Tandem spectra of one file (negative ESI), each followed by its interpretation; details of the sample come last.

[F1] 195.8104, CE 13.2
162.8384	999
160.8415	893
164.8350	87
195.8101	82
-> Reads as inorganic or metal-containing ion. Estimated probability 0.80. Retention time: 1255 s.

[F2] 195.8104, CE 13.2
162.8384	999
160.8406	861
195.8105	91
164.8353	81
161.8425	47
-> Reads as inorganic or metal-containing ion. Estimated probability 0.80. Retention time: 1196 s.

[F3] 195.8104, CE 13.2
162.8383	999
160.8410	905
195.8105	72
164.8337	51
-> Reads as inorganic or metal-containing ion. Estimated probability 0.80. Retention time: 1231 s.

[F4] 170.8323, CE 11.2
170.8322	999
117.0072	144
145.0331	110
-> Reads as inorganic or metal-containing ion. This scan alone may not settle the call. Estimated probability 0.78. Retention time: 1020 s.

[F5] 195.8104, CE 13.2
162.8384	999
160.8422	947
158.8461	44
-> Reads as inorganic or metal-containing ion. Estimated probability 0.80. Retention time: 1043 s.

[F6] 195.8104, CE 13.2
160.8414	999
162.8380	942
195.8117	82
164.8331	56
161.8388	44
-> Reads as inorganic or metal-containing ion. Estimated probability 0.80. Retention time: 1079 s.

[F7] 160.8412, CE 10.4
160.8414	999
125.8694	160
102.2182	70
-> Reads as inorganic or metal-containing ion. This scan alone may not settle the call. Estimated probability 0.73. Retention time: 1065 s.

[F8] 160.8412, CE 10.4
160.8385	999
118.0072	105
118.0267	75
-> Reads as inorganic or metal-containing ion. This scan alone may not settle the call. Estimated probability 0.77. Retention time: 1241 s.

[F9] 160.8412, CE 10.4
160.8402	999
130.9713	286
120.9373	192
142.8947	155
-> Reads as inorganic or metal-containing ion. This scan alone may not settle the call. Estimated probability 0.77. Retention time: 1029 s.

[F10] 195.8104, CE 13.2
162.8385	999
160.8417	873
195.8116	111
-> Reads as inorganic or metal-containing ion. Estimated probability 0.80. Retention time: 1102 s.

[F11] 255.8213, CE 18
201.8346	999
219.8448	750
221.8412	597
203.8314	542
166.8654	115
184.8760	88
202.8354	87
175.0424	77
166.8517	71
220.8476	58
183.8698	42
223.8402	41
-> Reads as inorganic or metal-containing ion. Estimated probability 0.80. Retention time: 1079 s.

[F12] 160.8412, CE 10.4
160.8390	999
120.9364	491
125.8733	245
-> Reads as inorganic or metal-containing ion. This scan alone may not settle the call. Estimated probability 0.78. Retention time: 1229 s.

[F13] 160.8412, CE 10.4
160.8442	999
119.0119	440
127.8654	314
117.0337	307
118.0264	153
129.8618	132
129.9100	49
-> Reads as inorganic or metal-containing ion. This scan alone may not settle the call. Estimated probability 0.78. Retention time: 1277 s.

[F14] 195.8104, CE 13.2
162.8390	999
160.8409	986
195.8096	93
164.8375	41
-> Reads as inorganic or metal-containing ion. Estimated probability 0.80. Retention time: 1001 s.

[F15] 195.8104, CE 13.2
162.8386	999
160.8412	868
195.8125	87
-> Reads as inorganic or metal-containing ion. Estimated probability 0.80. Retention time: 1149 s.

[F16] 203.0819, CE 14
116.0492	999	C8H6N-
203.0800	691	C11H11N2O2- precursor
142.0650	426	C10H8N-
142.0429	264
106.9830	223
117.0299	220
116.0748	214
184.9311	112
142.9904	80
-> C11H11N2O2-; most likely C11H12N2O2 as [M-H]-. No structure assigned. Estimated probability 0.82. Retention time: 978 s.
Structure candidates for C11H12N2O2 [M-H]-, most likely first: Tryptophan, NC(Cc1c[nH]c2ccccc12)C(=O)O, p=23%; something else, p=77%

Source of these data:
Species: Homo sapiens
MS platform: Agilent 6550 QTOF
Run details: method: HILIC negative mode; material: follicular fluid; clinical group: unexplained infertility; sample source: Follicular fluid; fertility status: UI
Dataset: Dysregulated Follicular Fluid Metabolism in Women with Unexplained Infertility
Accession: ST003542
